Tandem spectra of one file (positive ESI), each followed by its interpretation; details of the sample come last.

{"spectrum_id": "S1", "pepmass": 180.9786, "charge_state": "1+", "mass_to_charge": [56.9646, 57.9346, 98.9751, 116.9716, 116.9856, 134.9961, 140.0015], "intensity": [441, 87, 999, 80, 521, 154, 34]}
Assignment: Likely inorganic or metal-containing ion. Confidence 0.80. The spectrum may be mixed. Retention time: 813 s. CE 35.

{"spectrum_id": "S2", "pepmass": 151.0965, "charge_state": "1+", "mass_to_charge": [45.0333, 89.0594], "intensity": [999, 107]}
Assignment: Tentatively Triethylene glycol, OCCOCCOCCO (C6H14O4, [M+H]+). Class: Organooxygen compounds. Confidence 0.54. Retention time: 813 s. CE 35.
Fragment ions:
89.0594 = C4H9O2+ loss of C2H6O2
45.0333 = C2H5O+
Candidates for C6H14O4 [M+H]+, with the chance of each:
Triethylene glycol, OCCOCCOCCO: 0.54
not listed: 0.46

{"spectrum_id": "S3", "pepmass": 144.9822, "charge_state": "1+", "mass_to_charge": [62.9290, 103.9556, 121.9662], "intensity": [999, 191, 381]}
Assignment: Likely inorganic or metal-containing ion. Confidence 0.80. Retention time: 815 s. CE 35.

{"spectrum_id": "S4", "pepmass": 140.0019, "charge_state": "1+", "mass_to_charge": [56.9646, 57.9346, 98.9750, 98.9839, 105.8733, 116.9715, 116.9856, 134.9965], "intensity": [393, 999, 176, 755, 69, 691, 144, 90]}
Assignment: Likely inorganic or metal-containing ion. Confidence 0.80. Retention time: 815 s. CE 35.

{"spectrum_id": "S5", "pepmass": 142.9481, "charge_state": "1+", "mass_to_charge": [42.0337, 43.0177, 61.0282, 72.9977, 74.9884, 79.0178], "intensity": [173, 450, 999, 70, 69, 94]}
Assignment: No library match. Formula: undetermined. Retention time: 814 s. CE 35.

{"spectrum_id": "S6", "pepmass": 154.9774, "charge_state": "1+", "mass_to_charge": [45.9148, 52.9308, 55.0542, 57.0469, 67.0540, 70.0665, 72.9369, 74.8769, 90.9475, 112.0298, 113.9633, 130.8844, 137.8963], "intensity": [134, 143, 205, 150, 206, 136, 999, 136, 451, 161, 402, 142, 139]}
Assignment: Likely inorganic or metal-containing ion. Confidence 0.65. Retention time: 814 s. CE 35.

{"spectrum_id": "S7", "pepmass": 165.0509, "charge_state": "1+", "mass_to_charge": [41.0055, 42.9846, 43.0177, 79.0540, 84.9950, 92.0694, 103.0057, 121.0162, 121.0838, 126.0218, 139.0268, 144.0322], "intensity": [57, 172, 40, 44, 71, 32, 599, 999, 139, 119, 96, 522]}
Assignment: Likely magnesium adduct ion: MgC6H9N2O2+. This scan alone may not settle the call. Confidence 0.74. Retention time: 811 s. CE 35.

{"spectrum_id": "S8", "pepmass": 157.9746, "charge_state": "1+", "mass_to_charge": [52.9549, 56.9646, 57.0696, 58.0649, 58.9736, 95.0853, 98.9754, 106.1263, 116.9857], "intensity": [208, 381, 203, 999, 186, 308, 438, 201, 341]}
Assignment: Likely inorganic or metal-containing ion. This scan alone may not settle the call. Confidence 0.78. The spectrum may be mixed. Retention time: 813 s. CE 35.

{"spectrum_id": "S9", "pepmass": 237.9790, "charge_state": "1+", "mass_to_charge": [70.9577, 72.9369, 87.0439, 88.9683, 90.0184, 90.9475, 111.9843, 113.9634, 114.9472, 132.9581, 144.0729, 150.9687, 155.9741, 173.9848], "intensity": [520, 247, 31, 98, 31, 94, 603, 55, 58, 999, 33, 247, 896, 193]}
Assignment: Likely inorganic or metal-containing ion. Confidence 0.80. Retention time: 814 s. CE 35.

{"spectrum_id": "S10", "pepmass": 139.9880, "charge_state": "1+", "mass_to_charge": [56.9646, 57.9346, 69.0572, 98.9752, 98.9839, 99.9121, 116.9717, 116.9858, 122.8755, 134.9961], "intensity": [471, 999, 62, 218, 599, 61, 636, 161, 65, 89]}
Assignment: Likely inorganic or metal-containing ion. Confidence 0.80. The spectrum may be mixed. Retention time: 812 s. CE 35.

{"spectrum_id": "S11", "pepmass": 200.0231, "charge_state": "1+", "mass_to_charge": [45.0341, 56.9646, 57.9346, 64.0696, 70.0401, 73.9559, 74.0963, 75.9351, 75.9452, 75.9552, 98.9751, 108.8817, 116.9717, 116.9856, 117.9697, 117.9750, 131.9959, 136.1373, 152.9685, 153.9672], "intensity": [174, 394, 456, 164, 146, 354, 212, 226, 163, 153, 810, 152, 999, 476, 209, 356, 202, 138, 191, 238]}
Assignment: Likely inorganic or metal-containing ion. Confidence 0.80. Retention time: 812 s. CE 35.

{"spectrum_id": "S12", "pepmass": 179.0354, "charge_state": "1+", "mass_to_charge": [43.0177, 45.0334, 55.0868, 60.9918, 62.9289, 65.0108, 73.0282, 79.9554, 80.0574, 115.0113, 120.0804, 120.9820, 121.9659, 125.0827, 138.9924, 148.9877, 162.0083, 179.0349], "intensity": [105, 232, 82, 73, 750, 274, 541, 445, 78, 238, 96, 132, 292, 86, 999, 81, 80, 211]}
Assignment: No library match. Formula: undetermined. Small ions: 73.0282 C3H5O2+, 45.0334 C2H5O+, 43.0177 C2H3O+. Retention time: 813 s. CE 35.

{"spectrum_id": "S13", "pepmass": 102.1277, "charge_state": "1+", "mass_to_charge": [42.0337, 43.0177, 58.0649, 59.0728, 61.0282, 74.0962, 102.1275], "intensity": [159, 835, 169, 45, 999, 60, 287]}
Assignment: Ion formula C6H16N+; adduct and structure open. Much of the strong signal is not assigned to this ion. Retention time: 813 s. CE 35.

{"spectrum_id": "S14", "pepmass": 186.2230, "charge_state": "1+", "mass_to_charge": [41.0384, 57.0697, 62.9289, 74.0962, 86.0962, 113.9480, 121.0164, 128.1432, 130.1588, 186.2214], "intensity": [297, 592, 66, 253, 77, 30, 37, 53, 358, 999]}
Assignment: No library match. Formula: undetermined. Small ions: 130.1588 C8H20N+, 128.1432 C8H18N+, 86.0962 C5H12N+, 74.0962 C4H12N+, 57.0697 C4H9+. Retention time: 812 s. CE 35.

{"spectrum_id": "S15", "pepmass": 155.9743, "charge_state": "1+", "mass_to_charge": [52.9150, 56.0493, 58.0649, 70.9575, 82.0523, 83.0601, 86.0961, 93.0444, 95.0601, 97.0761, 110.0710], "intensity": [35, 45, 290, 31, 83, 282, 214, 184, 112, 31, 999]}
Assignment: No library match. Formula: undetermined. Retention time: 813 s. CE 35.

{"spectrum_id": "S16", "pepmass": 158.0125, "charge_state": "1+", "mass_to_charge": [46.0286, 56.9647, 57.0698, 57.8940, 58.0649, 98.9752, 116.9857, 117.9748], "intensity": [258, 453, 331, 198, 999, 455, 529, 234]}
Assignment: Likely inorganic or metal-containing ion. Confidence 0.80. Retention time: 812 s. CE 35.

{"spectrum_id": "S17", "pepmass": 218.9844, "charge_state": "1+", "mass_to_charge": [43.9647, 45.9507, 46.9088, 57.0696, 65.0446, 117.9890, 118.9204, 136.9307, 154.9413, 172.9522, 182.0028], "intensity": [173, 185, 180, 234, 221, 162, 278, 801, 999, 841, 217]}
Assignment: Likely inorganic or metal-containing ion. Confidence 0.80. Retention time: 812 s. CE 35.

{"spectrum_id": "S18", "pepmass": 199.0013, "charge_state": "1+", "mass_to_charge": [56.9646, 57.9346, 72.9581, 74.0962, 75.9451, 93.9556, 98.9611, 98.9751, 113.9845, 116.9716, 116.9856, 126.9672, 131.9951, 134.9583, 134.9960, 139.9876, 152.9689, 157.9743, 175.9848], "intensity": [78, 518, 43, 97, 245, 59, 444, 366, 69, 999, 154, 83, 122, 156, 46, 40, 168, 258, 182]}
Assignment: Likely inorganic or metal-containing ion. Confidence 0.80. Retention time: 815 s. CE 35.

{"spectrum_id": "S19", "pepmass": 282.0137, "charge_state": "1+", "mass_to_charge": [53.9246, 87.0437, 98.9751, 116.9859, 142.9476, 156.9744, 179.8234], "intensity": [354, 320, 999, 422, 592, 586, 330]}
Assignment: Likely inorganic or metal-containing ion. Confidence 0.80. Retention time: 813 s. CE 35.

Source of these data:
Organism: Homo sapiens
MS platform: Thermo Orbitrap Fusion Lumos Tribrid
Health: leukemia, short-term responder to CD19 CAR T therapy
Method: HILIC positive mode
Material: CAR-T cells
Treatment: rapamycin (mTOR inhibitor)
Sample: outcome: Short term responders
Data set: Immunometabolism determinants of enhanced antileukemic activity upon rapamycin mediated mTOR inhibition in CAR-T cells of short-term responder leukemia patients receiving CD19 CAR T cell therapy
